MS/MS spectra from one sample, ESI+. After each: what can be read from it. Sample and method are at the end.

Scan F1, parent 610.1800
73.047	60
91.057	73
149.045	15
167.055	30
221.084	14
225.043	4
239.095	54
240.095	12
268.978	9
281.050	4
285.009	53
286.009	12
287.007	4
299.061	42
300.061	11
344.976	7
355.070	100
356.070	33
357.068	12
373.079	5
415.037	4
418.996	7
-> Likely siloxane background ion. Retention time: 0.1 min.

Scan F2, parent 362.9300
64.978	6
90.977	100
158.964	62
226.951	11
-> Probably not a sample metabolite as such: salt cluster ion, C2H9O10SNa6+. Retention time: 0.2 min.

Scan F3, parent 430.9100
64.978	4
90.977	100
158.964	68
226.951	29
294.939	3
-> Likely inorganic or metal-containing ion. Retention time: 0.2 min.

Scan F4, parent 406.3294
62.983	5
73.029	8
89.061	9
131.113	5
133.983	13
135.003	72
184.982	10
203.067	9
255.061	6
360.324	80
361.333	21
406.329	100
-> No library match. Formula: undetermined. Mass differences fit CH2O2 to 360.324. Retention time: 0.2 min.

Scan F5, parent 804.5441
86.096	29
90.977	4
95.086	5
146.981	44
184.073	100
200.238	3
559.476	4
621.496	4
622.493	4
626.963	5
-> Tentative composition C44H80NNaO8P+. Likely class: Glycerophospholipids. Retention time: 0.3 min.
Fragment ions: 146.981 C2H5NaO4P+ | 95.086 C7H11+ | 86.096 C5H12N+

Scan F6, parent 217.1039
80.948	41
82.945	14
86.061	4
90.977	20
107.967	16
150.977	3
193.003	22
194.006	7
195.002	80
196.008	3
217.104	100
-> Tentative composition C8H18NaO5+. May be an in-source fragment. Some main peaks are unassigned, so the spectrum may be mixed. Retention time: 0.3 min.

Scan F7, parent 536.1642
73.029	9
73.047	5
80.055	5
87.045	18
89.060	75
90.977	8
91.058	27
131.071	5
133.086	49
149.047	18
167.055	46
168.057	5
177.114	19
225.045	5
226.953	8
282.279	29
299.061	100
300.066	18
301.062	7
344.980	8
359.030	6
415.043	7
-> Likely siloxane background ion. Retention time: 0.3 min.

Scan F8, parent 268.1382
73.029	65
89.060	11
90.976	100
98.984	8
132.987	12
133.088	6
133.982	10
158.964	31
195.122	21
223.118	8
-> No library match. Formula: undetermined. Retention time: 0.4 min.

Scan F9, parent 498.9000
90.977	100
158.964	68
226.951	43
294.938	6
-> Probably not a sample metabolite as such: salt cluster ion, C7H3O10F6Na6+. Retention time: 0.4 min.

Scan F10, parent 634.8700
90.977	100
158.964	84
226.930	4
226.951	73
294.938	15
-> Likely inorganic or metal-containing ion. Retention time: 0.5 min.

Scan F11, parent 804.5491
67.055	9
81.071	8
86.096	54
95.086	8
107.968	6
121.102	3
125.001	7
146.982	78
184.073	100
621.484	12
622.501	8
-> Tentative composition C44H80NNaO8P+. Likely class: Glycerophospholipids. Retention time: 0.5 min.
Fragment ions: 146.982 C2H5NaO4P+ | 95.086 C7H11+ | 86.096 C5H12N+ | 81.071 C6H9+ | 67.055 C5H7+

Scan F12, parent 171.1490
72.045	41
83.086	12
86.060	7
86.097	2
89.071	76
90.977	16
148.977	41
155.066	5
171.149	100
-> Tentatively 3-Cyclohexyl-1,1-dimethylurea, CN(C)C(=O)NC1CCCCC1 (C9H18N2O, [M+H]+). This scan alone may not settle the call. Retention time: 0.5 min.
Ranked candidates for C9H18N2O [M+H]+: 3-Cyclohexyl-1,1-dimethylurea, CN(C)C(=O)NC1CCCCC1: 0.51 | other: 0.49
Fragment ions: 171.149 C9H19N2O+ (precursor) | 89.071 C3H9N2O+ loss of C6H10 | 86.060 C4H8NO+ loss of C5H11N | 83.086 C6H11+ loss of C3H8N2O | 72.045 C3H6NO+ loss of C6H13N

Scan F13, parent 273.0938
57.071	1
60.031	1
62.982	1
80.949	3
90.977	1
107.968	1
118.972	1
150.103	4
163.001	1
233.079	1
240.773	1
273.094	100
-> Tentative composition C12H17O7+. This scan alone may not settle the call. Retention time: 0.5 min.

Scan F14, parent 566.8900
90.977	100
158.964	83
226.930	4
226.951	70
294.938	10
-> Likely inorganic or metal-containing ion. Retention time: 0.5 min.

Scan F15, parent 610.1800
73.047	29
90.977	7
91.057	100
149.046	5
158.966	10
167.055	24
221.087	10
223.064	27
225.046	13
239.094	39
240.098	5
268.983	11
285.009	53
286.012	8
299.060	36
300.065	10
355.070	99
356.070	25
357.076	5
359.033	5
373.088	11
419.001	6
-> Likely siloxane background ion. Retention time: 0.5 min.

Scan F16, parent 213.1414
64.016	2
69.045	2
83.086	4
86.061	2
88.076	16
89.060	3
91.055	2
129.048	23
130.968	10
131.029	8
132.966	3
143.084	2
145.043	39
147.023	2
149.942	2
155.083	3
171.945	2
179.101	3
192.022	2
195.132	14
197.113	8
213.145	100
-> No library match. Formula: undetermined. Mass differences fit H2O to 195.132. Retention time: 0.5 min.

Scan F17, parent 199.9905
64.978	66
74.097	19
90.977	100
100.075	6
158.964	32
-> Likely inorganic or metal-containing ion. Retention time: 0.6 min.

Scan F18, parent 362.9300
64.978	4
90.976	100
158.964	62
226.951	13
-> Probably not a sample metabolite as such: salt cluster ion, C5H5O10Na6+. Retention time: 0.6 min.

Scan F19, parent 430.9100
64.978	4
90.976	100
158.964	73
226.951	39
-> Likely inorganic or metal-containing ion. Retention time: 0.6 min.

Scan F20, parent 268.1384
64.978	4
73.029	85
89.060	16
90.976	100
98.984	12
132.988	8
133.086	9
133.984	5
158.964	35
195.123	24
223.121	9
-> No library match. Formula: undetermined. Retention time: 0.6 min.

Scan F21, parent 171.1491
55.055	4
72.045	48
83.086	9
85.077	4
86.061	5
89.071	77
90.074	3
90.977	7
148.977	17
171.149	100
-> Ion C9H19N2O+, likely [M+H]+ of C9H18N2O; structure open. Retention time: 0.7 min.
Ranked candidates for C9H18N2O [M+H]+: 3-Cyclohexyl-1,1-dimethylurea, CN(C)C(=O)NC1CCCCC1: 0.27 | other: 0.73
Fragment ions: 171.149 C9H19N2O+ (precursor) | 89.071 C3H9N2O+ loss of C6H10 | 86.061 C4H8NO+ loss of C5H11N | 85.077 C4H9N2+ loss of C5H10O | 83.086 C6H11+ loss of C3H8N2O | 72.045 C3H6NO+ loss of C6H13N | 55.055 C4H7+ loss of C5H12N2O

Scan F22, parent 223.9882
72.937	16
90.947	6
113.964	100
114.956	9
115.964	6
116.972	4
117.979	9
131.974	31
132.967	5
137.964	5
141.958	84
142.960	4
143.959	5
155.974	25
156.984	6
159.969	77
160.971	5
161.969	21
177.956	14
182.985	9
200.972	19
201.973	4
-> Likely inorganic or metal-containing ion. Retention time: 0.7 min.

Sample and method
Acquired on: Q Exactive
Study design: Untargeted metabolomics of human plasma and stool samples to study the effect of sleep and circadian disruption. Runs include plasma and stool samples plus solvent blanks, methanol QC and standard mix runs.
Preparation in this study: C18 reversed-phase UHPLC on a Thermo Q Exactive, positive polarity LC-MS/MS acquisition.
Method: C18 RP-UHPLC, positive mode, Q Exactive
Run type: pooled QC
Study: ONR HumanStudy
Accession: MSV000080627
